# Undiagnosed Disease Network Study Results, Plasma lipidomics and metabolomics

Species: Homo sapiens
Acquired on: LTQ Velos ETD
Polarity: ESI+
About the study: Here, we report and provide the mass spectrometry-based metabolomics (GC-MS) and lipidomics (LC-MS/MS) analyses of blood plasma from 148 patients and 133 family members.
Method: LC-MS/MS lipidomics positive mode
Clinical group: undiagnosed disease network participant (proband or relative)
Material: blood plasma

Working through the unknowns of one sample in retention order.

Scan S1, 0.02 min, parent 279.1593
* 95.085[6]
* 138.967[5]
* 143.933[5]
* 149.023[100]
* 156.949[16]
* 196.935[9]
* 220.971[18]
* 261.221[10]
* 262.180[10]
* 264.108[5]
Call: Likely formula C16H22O4 ([M+H]+, ion C16H23O4+). Class: Benzene and substituted derivatives. A better scan would help confirm this.
Possible structures for C16H22O4 [M+H]+ (probability): Dibutyl phthalate, CCCCOC(=O)c1ccccc1C(=O)OCCCC 0.30; Diisobutyl phthalate, CC(C)COC(=O)c1ccccc1C(=O)OCC(C)C 0.07; MEHP, CCCCC(CC)COC(=O)c1ccccc1C(=O)O 0.04; Octyl hydrogen phthalate, CCCCCCCCOC(=O)c1ccccc1C(=O)O 0.04; other 0.55
Assigned peaks: 149.023 C8H5O3+; 95.085 C7H11+

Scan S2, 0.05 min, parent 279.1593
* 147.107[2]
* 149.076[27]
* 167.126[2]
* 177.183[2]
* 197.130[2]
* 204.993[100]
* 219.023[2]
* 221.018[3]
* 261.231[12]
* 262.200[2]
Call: Best ion formula, uncertain: C16H23O4+. A better scan would help confirm this. Much of the strong signal is not assigned to this ion.

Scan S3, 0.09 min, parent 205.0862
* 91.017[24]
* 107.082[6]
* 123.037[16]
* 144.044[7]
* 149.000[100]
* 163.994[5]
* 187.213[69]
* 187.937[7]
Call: Reads as inorganic or metal-containing ion. A better scan would help confirm this.

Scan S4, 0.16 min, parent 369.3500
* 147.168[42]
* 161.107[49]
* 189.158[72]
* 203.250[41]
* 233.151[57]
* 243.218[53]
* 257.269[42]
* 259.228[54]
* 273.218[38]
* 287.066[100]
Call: Best ion formula, uncertain: C27H45+. A better scan would help confirm this. Much of the strong signal is not assigned to this ion.

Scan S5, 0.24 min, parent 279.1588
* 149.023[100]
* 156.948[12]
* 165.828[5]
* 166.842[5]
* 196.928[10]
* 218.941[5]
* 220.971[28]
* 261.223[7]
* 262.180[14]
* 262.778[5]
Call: Likely formula C16H22O4 ([M+H]+, ion C16H23O4+). A better scan would help confirm this.
Possible structures for C16H22O4 [M+H]+ (probability): Dibutyl phthalate, CCCCOC(=O)c1ccccc1C(=O)OCCCC 0.30; Diisobutyl phthalate, CC(C)COC(=O)c1ccccc1C(=O)OCC(C)C 0.07; MEHP, CCCCC(CC)COC(=O)c1ccccc1C(=O)O 0.04; Octyl hydrogen phthalate, CCCCCCCCOC(=O)c1ccccc1C(=O)O 0.04; other 0.55
Assigned peaks: 149.023 C8H5O3+

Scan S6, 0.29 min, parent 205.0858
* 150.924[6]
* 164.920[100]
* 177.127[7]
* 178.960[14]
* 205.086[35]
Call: Reads as inorganic or metal-containing ion. A better scan would help confirm this.

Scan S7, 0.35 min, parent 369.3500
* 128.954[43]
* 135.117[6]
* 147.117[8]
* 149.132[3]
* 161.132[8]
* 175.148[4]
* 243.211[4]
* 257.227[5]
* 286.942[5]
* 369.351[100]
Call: Best ion formula, uncertain: C27H45+. A better scan would help confirm this.

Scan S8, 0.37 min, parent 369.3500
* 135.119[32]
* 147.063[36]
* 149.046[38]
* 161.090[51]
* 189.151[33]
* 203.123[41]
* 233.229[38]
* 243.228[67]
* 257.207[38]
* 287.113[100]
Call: Best ion formula, uncertain: C27H45+. A better scan would help confirm this. Much of the strong signal is not assigned to this ion.

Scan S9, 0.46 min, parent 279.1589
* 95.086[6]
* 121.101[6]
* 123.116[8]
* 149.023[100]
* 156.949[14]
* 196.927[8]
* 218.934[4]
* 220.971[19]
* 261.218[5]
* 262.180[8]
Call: Likely formula C16H22O4 ([M+H]+, ion C16H23O4+).
Possible structures for C16H22O4 [M+H]+ (probability): Dibutyl phthalate, CCCCOC(=O)c1ccccc1C(=O)OCCCC 0.30; Diisobutyl phthalate, CC(C)COC(=O)c1ccccc1C(=O)OCC(C)C 0.11; MEHP, CCCCC(CC)COC(=O)c1ccccc1C(=O)O 0.08; Octyl hydrogen phthalate, CCCCCCCCOC(=O)c1ccccc1C(=O)O 0.05; other 0.46
Assigned peaks: 149.023 C8H5O3+; 123.116 C9H15+; 121.101 C9H13+; 95.086 C7H11+

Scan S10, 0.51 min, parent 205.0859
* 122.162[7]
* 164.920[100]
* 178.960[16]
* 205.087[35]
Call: Best ion formula, uncertain: C12H13O3+. A better scan would help confirm this.

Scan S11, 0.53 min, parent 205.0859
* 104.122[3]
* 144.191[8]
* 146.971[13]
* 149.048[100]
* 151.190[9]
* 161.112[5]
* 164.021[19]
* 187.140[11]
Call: Best ion formula, uncertain: C12H13O3+. A better scan would help confirm this. Much of the strong signal is not assigned to this ion.

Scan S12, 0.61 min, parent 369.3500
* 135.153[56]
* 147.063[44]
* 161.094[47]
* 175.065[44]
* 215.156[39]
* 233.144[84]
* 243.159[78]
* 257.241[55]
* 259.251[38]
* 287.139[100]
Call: Best ion formula, uncertain: C27H45+. A better scan would help confirm this. Much of the strong signal is not assigned to this ion.

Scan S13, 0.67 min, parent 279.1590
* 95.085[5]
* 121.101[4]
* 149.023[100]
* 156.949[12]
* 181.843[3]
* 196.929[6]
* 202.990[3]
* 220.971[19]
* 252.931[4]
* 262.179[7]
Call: Likely formula C16H22O4 ([M+H]+, ion C16H23O4+). Class: Benzene and substituted derivatives.
Possible structures for C16H22O4 [M+H]+ (probability): Dibutyl phthalate, CCCCOC(=O)c1ccccc1C(=O)OCCCC 0.30; Diisobutyl phthalate, CC(C)COC(=O)c1ccccc1C(=O)OCC(C)C 0.11; MEHP, CCCCC(CC)COC(=O)c1ccccc1C(=O)O 0.08; Octyl hydrogen phthalate, CCCCCCCCOC(=O)c1ccccc1C(=O)O 0.05; other 0.46
Assigned peaks: 149.023 C8H5O3+; 95.085 C7H11+

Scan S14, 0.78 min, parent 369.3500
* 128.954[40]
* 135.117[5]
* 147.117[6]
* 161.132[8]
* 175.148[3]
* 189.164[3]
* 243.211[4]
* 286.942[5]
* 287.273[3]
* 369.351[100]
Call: Best ion formula, uncertain: C27H45+. A better scan would help confirm this.

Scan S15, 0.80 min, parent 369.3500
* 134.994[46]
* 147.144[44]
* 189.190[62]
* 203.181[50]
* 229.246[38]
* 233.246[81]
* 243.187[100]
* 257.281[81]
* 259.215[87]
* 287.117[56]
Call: Best ion formula, uncertain: C27H45+. A better scan would help confirm this. Much of the strong signal is not assigned to this ion.

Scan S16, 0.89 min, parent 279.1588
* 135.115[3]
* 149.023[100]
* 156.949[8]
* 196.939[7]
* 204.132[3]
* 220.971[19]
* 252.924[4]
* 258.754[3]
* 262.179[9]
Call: Likely formula C16H22O4 ([M+H]+, ion C16H23O4+).
Possible structures for C16H22O4 [M+H]+ (probability): Dibutyl phthalate, CCCCOC(=O)c1ccccc1C(=O)OCCCC 0.30; Diisobutyl phthalate, CC(C)COC(=O)c1ccccc1C(=O)OCC(C)C 0.11; MEHP, CCCCC(CC)COC(=O)c1ccccc1C(=O)O 0.08; Octyl hydrogen phthalate, CCCCCCCCOC(=O)c1ccccc1C(=O)O 0.05; other 0.46
Assigned peaks: 149.023 C8H5O3+

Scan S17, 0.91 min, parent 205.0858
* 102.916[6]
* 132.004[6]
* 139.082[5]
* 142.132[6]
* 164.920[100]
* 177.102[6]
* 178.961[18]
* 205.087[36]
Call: Reads as inorganic or metal-containing ion. A better scan would help confirm this.

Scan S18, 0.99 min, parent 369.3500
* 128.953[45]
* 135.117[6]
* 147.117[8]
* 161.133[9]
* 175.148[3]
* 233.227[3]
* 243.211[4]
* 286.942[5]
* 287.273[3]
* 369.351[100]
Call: Best ion formula, uncertain: C27H45+. A better scan would help confirm this.

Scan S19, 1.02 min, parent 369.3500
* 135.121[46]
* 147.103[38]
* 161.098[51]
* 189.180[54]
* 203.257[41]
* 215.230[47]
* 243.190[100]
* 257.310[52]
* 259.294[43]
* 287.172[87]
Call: Best ion formula, uncertain: C27H45+. A better scan would help confirm this. Much of the strong signal is not assigned to this ion.

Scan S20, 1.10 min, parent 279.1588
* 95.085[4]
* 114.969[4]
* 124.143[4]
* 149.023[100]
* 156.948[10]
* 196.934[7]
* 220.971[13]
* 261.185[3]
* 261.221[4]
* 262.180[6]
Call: Likely formula C16H22O4 ([M+H]+, ion C16H23O4+).
Possible structures for C16H22O4 [M+H]+ (probability): Dibutyl phthalate, CCCCOC(=O)c1ccccc1C(=O)OCCCC 0.30; Diisobutyl phthalate, CC(C)COC(=O)c1ccccc1C(=O)OCC(C)C 0.11; MEHP, CCCCC(CC)COC(=O)c1ccccc1C(=O)O 0.08; Octyl hydrogen phthalate, CCCCCCCCOC(=O)c1ccccc1C(=O)O 0.05; other 0.46
Assigned peaks: 149.023 C8H5O3+; 95.085 C7H11+

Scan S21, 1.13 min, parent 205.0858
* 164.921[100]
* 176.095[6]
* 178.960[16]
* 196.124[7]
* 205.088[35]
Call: Reads as inorganic or metal-containing ion. A better scan would help confirm this.

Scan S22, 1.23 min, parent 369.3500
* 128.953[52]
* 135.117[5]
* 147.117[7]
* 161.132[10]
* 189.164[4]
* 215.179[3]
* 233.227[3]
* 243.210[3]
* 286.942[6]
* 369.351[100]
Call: Best ion formula, uncertain: C27H45+. A better scan would help confirm this.

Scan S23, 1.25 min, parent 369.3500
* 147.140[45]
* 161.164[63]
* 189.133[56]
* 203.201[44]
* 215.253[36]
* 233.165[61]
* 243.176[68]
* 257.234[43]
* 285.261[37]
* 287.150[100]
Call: Best ion formula, uncertain: C27H45+. A better scan would help confirm this. Much of the strong signal is not assigned to this ion.

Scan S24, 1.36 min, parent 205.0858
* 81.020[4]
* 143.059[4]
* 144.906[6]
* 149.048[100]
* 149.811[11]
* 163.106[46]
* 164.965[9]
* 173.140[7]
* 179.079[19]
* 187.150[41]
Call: Best ion formula, uncertain: C12H13O3+. A better scan would help confirm this. Much of the strong signal is not assigned to this ion.

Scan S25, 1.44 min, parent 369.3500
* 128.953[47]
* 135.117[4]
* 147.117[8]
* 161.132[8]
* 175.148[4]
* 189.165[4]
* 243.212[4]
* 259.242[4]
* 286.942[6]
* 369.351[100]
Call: Best ion formula, uncertain: C27H45+. A better scan would help confirm this.

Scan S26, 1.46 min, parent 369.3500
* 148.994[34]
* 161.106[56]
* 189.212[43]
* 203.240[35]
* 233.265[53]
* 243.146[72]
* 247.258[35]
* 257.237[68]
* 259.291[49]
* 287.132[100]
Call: Best ion formula, uncertain: C27H45+. A better scan would help confirm this. Much of the strong signal is not assigned to this ion.

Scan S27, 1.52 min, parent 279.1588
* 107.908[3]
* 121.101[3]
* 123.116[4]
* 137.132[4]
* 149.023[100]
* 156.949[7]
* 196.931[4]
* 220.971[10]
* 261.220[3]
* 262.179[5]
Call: Likely formula C16H22O4 ([M+H]+, ion C16H23O4+).
Possible structures for C16H22O4 [M+H]+ (probability): Dibutyl phthalate, CCCCOC(=O)c1ccccc1C(=O)OCCCC 0.30; Diisobutyl phthalate, CC(C)COC(=O)c1ccccc1C(=O)OCC(C)C 0.11; MEHP, CCCCC(CC)COC(=O)c1ccccc1C(=O)O 0.08; Octyl hydrogen phthalate, CCCCCCCCOC(=O)c1ccccc1C(=O)O 0.05; other 0.46
Assigned peaks: 149.023 C8H5O3+; 123.116 C9H15+

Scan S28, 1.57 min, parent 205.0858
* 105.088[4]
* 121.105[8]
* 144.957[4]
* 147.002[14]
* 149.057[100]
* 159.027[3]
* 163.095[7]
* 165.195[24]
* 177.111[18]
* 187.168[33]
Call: Reads as siloxane background ion. A better scan would help confirm this.

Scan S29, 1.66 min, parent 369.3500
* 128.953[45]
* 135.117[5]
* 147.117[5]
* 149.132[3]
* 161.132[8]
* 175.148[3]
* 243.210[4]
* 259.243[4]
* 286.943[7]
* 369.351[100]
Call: Best ion formula, uncertain: C27H45+. A better scan would help confirm this.

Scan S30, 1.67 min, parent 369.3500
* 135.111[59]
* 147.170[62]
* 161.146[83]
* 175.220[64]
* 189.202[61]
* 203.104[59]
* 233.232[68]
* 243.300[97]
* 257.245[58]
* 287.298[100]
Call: Best ion formula, uncertain: C27H45+. A better scan would help confirm this. Much of the strong signal is not assigned to this ion.
